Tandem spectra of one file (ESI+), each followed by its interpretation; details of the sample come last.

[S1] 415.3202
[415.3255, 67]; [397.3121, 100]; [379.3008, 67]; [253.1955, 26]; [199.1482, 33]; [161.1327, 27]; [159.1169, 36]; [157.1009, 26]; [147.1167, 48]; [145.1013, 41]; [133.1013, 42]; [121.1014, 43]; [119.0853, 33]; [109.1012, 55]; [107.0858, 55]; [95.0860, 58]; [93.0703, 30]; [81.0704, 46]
Mass differences fit 2 H2O to 379.3008. Fragments with one fitting formula: 161.1327 C12H17+, 159.1169 C12H15+, 157.1009 C12H13+, 147.1167 C11H15+, 145.1013 C11H13+, 133.1013 C10H13+, 121.1014 C9H13+, 119.0853 C9H11+, 109.1012 C8H13+, 107.0858 C8H11+, 95.0860 C7H11+, 93.0703 C7H9+, 81.0704 C6H9+. Retention time: 4.4 min.

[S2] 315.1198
[315.1199, 100] precursor; [297.2205, 6]; [279.2094, 3]; [269.2233, 2]; [269.1898, 6]; [251.1787, 3]; [173.1327, 3] C13H17+ (C3H3NaO5 lost); [159.1172, 2] C12H15+ (C4H5NaO5 lost); [147.1169, 2] C11H15+ (C5H5NaO5 lost); [145.1012, 2] C11H13+ (C5H7NaO5 lost); [133.1015, 2] C10H13+ (C6H7NaO5 lost); [119.0855, 2] C9H11+ (C7H9NaO5 lost); [109.1016, 2] C8H13+; [107.0854, 2] C8H11+; [105.0700, 2] C8H9+; [95.0859, 3] C7H11+; [93.0702, 2] C7H9+; [81.0703, 2] C6H9+
Best ion formula, uncertain: C16H20NaO5+. This ion alone may not settle the call. Retention time: 4.4 min.

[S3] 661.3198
[568.8275, 5]; [464.3838, 5]; [369.1421, 14]; [358.1451, 7]; [357.1835, 9] C23H26NaO2+; [357.1419, 100]; [327.1661, 18] C14H23N4O5+; [315.1683, 45] C16H24N2NaO3+; [306.1922, 6] C14H28NO6+; [202.0836, 70] C10H13NNaO2+; [180.1018, 11] C10H14NO2+; [178.0410, 5]; [148.0732, 17] C7H11NNaO+; [140.0680, 13] C5H11NNaO2+; [66.8966, 4]
Best ion formula, uncertain: C34H46N4NaO8+. Retention time: 4.5 min.

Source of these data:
Species: Rattus norvegicus
Instrument: Q Exactive
This injection: latitude and longitude as deposited: 42.06 N, 87.67 W; extract: methanol-water methanol-water (1:1); sleep: ad libitum; method: C18 reverse phase, positive mode, Q Exactive; material: feces; treatment: prebiotic diet (GOS and polydextrose); strain: Sprague Dawley; time: time point 3
Title: ONR Primary - Stool and Plasma
